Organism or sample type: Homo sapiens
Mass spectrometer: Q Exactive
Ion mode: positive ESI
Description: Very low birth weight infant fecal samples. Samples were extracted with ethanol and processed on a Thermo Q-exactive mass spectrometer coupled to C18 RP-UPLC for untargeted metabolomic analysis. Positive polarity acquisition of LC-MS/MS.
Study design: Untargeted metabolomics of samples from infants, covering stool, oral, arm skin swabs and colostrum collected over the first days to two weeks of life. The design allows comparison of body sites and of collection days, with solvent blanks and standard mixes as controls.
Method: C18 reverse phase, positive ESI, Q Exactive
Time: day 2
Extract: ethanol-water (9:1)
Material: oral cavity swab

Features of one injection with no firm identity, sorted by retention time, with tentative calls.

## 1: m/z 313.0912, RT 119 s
pico m/z 295.0825, int. 5 <C14H15O7+ loss of H2O>; pico m/z 277.1205, int. 16; pico m/z 259.1107, int. 7; pico m/z 249.0910, int. 6; pico m/z 237.0912, int. 16; pico m/z 235.0753, int. 6; pico m/z 225.0912, int. 6; pico m/z 211.0755, int. 24; pico m/z 209.1169, int. 11; pico m/z 191.1064, int. 5 <C12H15O2+ loss of C2H2O6>; pico m/z 169.0495, int. 7 <C8H9O4+ loss of C6H8O4>; pico m/z 152.0424, int. 9; pico m/z 151.0747, int. 5 <C9H11O2+ loss of C5H6O6>; pico m/z 151.0390, int. 100 <C8H7O3+ loss of C6H10O5>; pico m/z 149.0958, int. 4 <C10H13O+ loss of C4H4O7>; pico m/z 139.0753, int. 4 <C8H11O2+ loss of C6H6O6>; pico m/z 135.0802, int. 4; pico m/z 127.1116, int. 5; pico m/z 125.0961, int. 14; pico m/z 125.0597, int. 14 <C7H9O2+ loss of C7H8O6>; pico m/z 123.0802, int. 6; pico m/z 111.0804, int. 4 <C7H11O+>; pico m/z 111.0441, int. 5 <C6H7O2+>; pico m/z 109.0648, int. 8 <C7H9O+>; pico m/z 109.0283, int. 5 <C6H5O2+>; pico m/z 107.0855, int. 12 <C8H11+>; pico m/z 99.0440, int. 11 <C5H7O2+>; pico m/z 97.0649, int. 5 <C6H9O+>; pico m/z 95.0855, int. 7 <C7H11+>; pico m/z 95.0491, int. 7 <C6H7O+>; pico m/z 93.0699, int. 5 <C7H9+>; pico m/z 85.0285, int. 8 <C4H5O2+>; pico m/z 81.0699, int. 4 <C6H9+>; pico m/z 81.0337, int. 8 <C5H5O+>; pico m/z 71.0494, int. 6 <C4H7O+>; pico m/z 69.0337, int. 7 <C4H5O+>
Ion formula probably C14H17O8+. Estimated probability 0.79.

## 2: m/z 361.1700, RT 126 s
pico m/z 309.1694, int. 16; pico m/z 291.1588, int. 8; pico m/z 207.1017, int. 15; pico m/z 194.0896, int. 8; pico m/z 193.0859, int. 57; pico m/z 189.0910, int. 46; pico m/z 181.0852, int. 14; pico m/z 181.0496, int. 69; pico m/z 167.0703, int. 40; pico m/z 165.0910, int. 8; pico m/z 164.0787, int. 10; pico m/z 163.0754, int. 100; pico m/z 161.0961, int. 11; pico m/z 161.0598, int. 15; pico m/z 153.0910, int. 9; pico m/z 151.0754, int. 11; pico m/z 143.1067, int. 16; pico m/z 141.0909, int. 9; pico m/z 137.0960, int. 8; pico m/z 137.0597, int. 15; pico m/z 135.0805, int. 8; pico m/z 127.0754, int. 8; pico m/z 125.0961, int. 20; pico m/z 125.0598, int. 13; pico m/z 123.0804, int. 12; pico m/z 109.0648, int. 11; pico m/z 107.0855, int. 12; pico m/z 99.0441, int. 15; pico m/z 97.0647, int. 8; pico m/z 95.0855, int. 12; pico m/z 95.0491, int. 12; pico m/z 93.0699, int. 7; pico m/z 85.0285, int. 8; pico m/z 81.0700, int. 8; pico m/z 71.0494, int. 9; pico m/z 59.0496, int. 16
Fragments with one fitting formula: 107.0855 C8H11+, 95.0855 C7H11+, 93.0699 C7H9+, 85.0285 C4H5O2+, 81.0700 C6H9+, 59.0496 C3H7O+. Ranked ion formulas (unconfirmed): C17H29O6S+ (score 0.08, explains 100%). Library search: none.

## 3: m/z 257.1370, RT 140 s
pico m/z 241.1429, int. 21; pico m/z 239.1273, int. 32 <C13H19O4+ loss of H2O>; pico m/z 238.1434, int. 31; pico m/z 223.1330, int. 40; pico m/z 221.1178, int. 25 <C13H17O3+ loss of 2 H2O>; pico m/z 197.1171, int. 20 <C11H17O3+ loss of C2H4O2>; pico m/z 183.1016, int. 100 <C10H15O3+ loss of C3H6O2>; pico m/z 181.1224, int. 28 <C11H17O2+ loss of C2H4O3>; pico m/z 179.1067, int. 34 <C11H15O2+ loss of C2H6O3>; pico m/z 165.0910, int. 40 <C10H13O2+ loss of C3H8O3>; pico m/z 163.1117, int. 22 <C11H15O+ loss of C2H6O4>; pico m/z 153.0911, int. 21 <C9H13O2+ loss of C4H8O3>; pico m/z 144.1019, int. 32; pico m/z 137.0961, int. 39 <C9H13O+ loss of C4H8O4>; pico m/z 133.1012, int. 20 <C10H13+ loss of C3H8O5>; pico m/z 129.0546, int. 18 <C6H9O3+ loss of C7H12O2>; pico m/z 125.0960, int. 31; pico m/z 125.0597, int. 21 <C7H9O2+ loss of C6H12O3>; pico m/z 123.0804, int. 35; pico m/z 121.1012, int. 34; pico m/z 121.0648, int. 20 <C8H9O+ loss of C5H12O4>; pico m/z 119.0855, int. 33 <C9H11+ loss of C4H10O5>; pico m/z 111.0804, int. 41 <C7H11O+ loss of C6H10O4>; pico m/z 109.1012, int. 21 <C8H13+ loss of C5H8O5>; pico m/z 109.0647, int. 27 <C7H9O+ loss of C6H12O4>; pico m/z 107.0855, int. 21 <C8H11+ loss of C5H10O5>; pico m/z 101.0597, int. 32 <C5H9O2+ loss of C8H12O3>; pico m/z 99.0440, int. 44 <C5H7O2+ loss of C8H14O3>; pico m/z 97.0648, int. 64 <C6H9O+ loss of C7H12O4>; pico m/z 95.0855, int. 57 <C7H11+ loss of C6H10O5>; pico m/z 95.0491, int. 33 <C6H7O+ loss of C7H14O4>; pico m/z 93.0699, int. 30 <C7H9+ loss of C6H12O5>; pico m/z 86.0601, int. 52; pico m/z 81.0700, int. 36 <C6H9+ loss of C7H12O5>; pico m/z 73.0651, int. 22 <C4H9O+ loss of C9H12O4>; pico m/z 71.0494, int. 21 <C4H7O+ loss of C9H14O4>
Ion formula probably C13H21O5+. Estimated probability 0.65.

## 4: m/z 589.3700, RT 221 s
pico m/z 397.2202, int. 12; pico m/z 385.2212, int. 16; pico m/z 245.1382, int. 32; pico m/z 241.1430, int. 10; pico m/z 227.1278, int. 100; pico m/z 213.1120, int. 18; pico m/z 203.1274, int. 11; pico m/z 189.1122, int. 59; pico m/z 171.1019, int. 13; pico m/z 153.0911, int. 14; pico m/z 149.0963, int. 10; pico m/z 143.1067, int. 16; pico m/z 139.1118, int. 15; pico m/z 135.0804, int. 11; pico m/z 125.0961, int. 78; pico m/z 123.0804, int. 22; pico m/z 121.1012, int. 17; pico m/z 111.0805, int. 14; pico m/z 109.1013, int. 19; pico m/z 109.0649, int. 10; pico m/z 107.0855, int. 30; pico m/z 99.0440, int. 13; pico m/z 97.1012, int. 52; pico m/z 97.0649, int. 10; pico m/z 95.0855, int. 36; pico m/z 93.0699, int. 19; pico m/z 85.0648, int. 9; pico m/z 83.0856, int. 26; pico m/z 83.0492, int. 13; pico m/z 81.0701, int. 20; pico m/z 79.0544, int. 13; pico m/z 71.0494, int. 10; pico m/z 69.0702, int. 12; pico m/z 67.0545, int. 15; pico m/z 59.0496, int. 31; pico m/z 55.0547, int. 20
Fragments with one fitting formula: 109.1013 C8H13+, 107.0855 C8H11+, 97.1012 C7H13+, 95.0855 C7H11+, 93.0699 C7H9+, 83.0856 C6H11+, 81.0701 C6H9+, 79.0544 C6H7+, 69.0702 C5H9+, 67.0545 C5H7+, 59.0496 C3H7O+, 55.0547 C4H7+. Ranked ion formulas (unconfirmed): C34H53O8+ (score 0.09, explains 100%). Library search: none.

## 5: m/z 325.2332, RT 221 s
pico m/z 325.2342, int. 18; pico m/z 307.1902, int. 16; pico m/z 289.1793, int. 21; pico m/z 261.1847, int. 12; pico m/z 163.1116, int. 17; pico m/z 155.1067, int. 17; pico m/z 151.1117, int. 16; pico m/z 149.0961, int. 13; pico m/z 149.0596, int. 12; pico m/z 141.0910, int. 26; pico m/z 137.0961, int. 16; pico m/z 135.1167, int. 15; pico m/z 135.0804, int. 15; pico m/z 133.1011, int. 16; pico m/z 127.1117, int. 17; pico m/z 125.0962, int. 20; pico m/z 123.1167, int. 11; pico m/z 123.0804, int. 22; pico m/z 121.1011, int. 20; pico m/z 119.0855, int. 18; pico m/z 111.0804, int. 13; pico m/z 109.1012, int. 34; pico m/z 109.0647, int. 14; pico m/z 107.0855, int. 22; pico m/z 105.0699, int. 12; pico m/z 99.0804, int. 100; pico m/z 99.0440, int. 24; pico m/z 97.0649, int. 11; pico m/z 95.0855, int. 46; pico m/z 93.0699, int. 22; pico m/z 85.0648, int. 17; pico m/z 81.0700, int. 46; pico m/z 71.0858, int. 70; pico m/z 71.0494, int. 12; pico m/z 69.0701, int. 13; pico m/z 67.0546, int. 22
Fragments with one fitting formula: 123.1167 C9H15+, 119.0855 C9H11+, 109.1012 C8H13+, 107.0855 C8H11+, 105.0699 C8H9+, 95.0855 C7H11+, 93.0699 C7H9+, 81.0700 C6H9+, 71.0858 C5H11+, 69.0701 C5H9+, 67.0546 C5H7+. No confident formula. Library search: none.

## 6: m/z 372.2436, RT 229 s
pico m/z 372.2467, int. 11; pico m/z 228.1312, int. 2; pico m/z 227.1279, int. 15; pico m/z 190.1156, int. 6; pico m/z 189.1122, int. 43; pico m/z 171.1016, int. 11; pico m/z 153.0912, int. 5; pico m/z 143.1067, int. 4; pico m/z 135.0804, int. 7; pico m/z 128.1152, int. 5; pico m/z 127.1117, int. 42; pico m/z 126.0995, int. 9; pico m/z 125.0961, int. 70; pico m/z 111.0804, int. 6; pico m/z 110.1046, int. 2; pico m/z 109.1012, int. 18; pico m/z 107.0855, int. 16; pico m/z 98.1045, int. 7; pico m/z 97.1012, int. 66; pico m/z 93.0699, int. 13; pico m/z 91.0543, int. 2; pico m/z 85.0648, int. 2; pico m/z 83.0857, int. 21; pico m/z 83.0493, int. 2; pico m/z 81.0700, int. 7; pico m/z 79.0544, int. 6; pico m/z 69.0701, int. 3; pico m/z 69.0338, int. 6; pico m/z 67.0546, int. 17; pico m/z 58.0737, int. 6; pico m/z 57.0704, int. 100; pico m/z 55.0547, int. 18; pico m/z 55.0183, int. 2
Fragments with one fitting formula: 109.1012 C8H13+, 107.0855 C8H11+, 97.1012 C7H13+, 93.0699 C7H9+, 83.0857 C6H11+, 81.0700 C6H9+, 79.0544 C6H7+, 67.0546 C5H7+, 57.0704 C4H9+, 55.0547 C4H7+. No confident formula. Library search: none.

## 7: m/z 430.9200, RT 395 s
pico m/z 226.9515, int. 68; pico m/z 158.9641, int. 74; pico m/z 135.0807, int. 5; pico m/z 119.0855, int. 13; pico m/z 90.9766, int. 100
Likely inorganic or metal-containing ion. Estimated probability 0.80.

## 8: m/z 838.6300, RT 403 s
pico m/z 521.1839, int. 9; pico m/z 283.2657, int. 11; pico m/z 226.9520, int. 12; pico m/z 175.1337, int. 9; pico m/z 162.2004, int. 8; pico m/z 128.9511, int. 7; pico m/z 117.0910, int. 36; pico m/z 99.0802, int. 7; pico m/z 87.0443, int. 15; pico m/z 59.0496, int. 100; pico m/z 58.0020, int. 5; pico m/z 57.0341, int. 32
Fragments with one fitting formula: 87.0443 C4H7O2+, 59.0496 C3H7O+, 57.0341 C3H5O+. No confident formula. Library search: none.

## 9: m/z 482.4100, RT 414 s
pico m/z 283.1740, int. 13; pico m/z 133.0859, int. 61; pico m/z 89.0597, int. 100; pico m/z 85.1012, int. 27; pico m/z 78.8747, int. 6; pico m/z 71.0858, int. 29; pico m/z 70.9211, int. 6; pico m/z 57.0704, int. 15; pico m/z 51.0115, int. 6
Fragments with one fitting formula: 89.0597 C4H9O2+, 85.1012 C6H13+, 71.0858 C5H11+, 57.0704 C4H9+. Commonly read as 89.0597 (polyethylene glycol unit), though other structures fit. No confident formula. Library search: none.

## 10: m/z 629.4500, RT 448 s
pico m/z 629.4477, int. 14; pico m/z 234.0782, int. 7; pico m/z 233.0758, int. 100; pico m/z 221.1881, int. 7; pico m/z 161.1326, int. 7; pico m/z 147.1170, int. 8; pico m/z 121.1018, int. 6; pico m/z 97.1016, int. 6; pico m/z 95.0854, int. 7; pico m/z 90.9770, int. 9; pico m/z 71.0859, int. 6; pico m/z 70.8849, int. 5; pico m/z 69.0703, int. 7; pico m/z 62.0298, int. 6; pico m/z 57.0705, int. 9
Ion formula probably C40H62NaO4+. Much of the strong signal is not assigned to this ion.
